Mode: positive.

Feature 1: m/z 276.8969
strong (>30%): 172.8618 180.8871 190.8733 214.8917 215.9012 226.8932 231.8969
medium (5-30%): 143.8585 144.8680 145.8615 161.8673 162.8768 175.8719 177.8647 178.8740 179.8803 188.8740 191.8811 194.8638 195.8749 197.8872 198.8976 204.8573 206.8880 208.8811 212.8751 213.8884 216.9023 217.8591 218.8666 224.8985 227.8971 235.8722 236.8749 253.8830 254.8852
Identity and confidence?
Likely inorganic or metal-containing ion. Eluted at 12.4 min.

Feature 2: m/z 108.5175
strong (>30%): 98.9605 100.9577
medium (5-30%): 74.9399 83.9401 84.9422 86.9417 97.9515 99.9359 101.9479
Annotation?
Likely inorganic or metal-containing ion. Eluted at 12.2 min.

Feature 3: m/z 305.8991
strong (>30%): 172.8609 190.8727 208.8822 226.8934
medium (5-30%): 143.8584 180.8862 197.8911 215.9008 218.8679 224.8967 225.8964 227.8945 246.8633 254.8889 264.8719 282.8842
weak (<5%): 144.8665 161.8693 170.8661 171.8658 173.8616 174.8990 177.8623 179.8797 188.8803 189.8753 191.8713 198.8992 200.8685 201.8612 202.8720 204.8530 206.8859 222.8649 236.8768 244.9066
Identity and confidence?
Likely inorganic or metal-containing ion. Eluted at 12.3 min.

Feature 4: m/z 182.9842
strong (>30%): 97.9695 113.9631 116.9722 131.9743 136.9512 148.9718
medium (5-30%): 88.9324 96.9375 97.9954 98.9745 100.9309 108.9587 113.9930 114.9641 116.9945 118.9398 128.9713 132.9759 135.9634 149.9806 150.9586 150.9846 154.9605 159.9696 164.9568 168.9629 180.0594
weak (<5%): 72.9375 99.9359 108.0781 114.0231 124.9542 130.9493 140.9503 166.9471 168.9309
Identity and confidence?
Likely inorganic or metal-containing ion. Eluted at 12.5 min.

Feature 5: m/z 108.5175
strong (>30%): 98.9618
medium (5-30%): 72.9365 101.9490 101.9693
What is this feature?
Likely inorganic or metal-containing ion. This scan alone may not settle the call. Eluted at 12.2 min.

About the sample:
Organism: Homo sapiens
MS platform: maXis
Clinical group: healthy
Method: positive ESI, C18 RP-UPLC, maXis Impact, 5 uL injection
Material: breast milk
Extract: methanol-water (4:1)
